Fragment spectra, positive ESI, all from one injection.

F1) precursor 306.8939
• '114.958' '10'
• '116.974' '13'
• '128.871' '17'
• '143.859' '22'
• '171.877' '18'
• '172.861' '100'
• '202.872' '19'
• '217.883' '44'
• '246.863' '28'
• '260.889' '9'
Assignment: Likely inorganic or metal-containing ion. Estimated probability 0.80. Eluted at 14.3 min.

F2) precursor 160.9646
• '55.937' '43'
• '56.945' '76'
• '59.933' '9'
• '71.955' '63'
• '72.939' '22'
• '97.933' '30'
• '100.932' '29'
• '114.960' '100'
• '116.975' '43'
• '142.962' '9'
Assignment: Likely inorganic or metal-containing ion. Estimated probability 0.80. Eluted at 14.3 min.

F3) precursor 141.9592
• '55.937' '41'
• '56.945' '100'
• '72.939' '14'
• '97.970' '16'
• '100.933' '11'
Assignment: Likely inorganic or metal-containing ion. Estimated probability 0.80. Eluted at 14.3 min.

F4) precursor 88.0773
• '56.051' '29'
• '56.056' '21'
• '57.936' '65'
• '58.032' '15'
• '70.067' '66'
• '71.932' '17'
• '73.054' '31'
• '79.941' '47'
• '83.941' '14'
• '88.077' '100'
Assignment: Mass differences fit H2O to 70.067, CH4O to 56.051. By mass alone: 56.051 C3H6N+. Eluted at 14.5 min.

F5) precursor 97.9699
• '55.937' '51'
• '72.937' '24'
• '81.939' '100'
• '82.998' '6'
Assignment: Likely inorganic or metal-containing ion. Estimated probability 0.80. Eluted at 14.3 min.

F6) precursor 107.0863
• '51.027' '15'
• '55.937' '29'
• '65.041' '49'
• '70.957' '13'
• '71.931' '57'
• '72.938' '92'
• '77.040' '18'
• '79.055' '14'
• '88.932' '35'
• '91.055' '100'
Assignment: Mass differences fit C2H4 to 79.055, C3H6 to 65.041. By mass alone: 91.055 C7H7+, 79.055 C6H7+, 77.040 C6H5+. Possible markers: 91.055 (benzyl or tropylium). Eluted at 14.3 min.

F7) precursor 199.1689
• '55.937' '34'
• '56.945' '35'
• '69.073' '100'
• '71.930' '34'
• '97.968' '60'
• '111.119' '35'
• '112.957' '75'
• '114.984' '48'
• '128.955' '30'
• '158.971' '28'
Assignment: Best ion formula, uncertain: C12H23O2+. Some main peaks are unassigned, so the spectrum may be mixed. Eluted at 14.6 min.

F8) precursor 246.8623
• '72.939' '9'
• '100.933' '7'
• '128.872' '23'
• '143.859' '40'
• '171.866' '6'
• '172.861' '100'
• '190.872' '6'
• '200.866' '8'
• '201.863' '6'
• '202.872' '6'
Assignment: Likely inorganic or metal-containing ion. Estimated probability 0.80. Eluted at 14.3 min.

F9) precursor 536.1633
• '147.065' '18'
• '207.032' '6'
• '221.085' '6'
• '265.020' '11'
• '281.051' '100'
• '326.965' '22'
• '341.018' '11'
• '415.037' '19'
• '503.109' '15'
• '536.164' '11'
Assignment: Likely siloxane background ion. Estimated probability 0.95. Eluted at 14.5 min.

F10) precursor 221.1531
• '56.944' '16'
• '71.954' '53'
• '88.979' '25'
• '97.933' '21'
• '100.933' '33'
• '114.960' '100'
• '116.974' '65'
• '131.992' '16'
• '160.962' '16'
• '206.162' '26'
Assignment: Best ion formula, uncertain: C14H21O2+. The call may need more than this one scan. Some main peaks are unassigned, so the spectrum may be mixed. Eluted at 14.5 min.

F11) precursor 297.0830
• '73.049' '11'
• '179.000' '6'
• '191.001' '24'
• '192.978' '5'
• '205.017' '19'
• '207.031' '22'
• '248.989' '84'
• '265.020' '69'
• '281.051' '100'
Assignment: Likely siloxane background ion. Estimated probability 0.95. Eluted at 14.6 min.

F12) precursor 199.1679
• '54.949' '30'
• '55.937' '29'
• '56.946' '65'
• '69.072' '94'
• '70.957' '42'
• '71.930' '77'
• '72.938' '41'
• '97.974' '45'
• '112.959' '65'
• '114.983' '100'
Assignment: Best ion formula, uncertain: C12H23O2+. Some main peaks are unassigned, so the spectrum may be mixed. Eluted at 14.5 min.

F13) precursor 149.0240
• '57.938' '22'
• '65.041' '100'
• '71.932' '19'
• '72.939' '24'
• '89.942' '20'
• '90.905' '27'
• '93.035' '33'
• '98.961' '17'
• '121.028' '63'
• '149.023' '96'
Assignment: Best ion formula, uncertain: C8H5O3+. Some main peaks are unassigned, so the spectrum may be mixed. Eluted at 14.5 min.

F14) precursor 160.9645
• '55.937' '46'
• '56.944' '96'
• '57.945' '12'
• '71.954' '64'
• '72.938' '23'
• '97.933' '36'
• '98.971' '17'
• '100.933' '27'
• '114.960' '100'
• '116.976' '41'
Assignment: Likely inorganic or metal-containing ion. Estimated probability 0.80. Eluted at 14.3 min.

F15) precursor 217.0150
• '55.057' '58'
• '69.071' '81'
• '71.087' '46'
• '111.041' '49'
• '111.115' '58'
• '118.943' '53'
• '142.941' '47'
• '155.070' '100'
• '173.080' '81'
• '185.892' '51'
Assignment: Unassigned. Eluted at 14.4 min.

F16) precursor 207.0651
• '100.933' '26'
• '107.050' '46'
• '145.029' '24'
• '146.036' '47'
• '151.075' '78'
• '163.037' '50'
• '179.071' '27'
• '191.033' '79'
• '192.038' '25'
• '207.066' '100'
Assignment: Mass differences fit CO to 179.071. Eluted at 14.5 min.

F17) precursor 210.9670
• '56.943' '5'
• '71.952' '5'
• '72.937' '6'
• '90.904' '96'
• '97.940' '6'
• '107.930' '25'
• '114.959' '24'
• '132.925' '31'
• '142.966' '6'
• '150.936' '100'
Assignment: Likely inorganic or metal-containing ion. Estimated probability 0.80. Eluted at 14.4 min.

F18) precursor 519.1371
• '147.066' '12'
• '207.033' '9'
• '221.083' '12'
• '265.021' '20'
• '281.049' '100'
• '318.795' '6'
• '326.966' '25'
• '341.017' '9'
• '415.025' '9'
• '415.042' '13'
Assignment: Likely siloxane background ion. Estimated probability 0.95. Eluted at 14.4 min.

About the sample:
Source: Homo sapiens
Mass spectrometer: Q-Tof Premier
Study design: Serum metabolomics of human samples analysed by LC-MS on a Q-Tof Premier.
Sample: material: serum; method: Q-Tof Premier
Data set: serum metabolomics
